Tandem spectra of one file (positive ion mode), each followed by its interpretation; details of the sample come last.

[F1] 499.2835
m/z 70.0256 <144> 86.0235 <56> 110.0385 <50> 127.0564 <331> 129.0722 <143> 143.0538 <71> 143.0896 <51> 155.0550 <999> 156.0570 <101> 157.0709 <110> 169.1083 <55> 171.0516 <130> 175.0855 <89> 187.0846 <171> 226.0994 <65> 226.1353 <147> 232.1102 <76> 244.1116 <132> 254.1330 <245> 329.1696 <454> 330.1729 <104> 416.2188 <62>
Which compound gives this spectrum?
Small ions: 169.1083 C7H13N4O+, 86.0235 C3H4NO2+. RT 1.1 min.

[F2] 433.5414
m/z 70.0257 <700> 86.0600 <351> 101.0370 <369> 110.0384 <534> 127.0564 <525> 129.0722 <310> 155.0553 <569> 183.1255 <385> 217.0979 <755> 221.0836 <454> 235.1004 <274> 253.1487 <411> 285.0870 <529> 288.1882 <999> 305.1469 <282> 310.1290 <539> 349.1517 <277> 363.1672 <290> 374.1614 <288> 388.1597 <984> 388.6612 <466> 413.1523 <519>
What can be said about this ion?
Small ions: 86.0600 C4H8NO+. RT 2.2 min.

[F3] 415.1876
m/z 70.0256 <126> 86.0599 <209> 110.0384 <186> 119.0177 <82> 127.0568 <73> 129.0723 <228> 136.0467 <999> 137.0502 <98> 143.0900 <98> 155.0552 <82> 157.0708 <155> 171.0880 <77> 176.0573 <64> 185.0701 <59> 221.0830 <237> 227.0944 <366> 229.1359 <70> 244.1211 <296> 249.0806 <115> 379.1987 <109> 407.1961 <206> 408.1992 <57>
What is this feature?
Small ions: 86.0599 C4H8NO+. RT 1.8 min.

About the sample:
Sample origin: Paenibacillus
Mass spectrometer: impact HD
Sample: treatment: coffee extract; medium: BHI; time: 48 h; material: bacterial culture extract
Project: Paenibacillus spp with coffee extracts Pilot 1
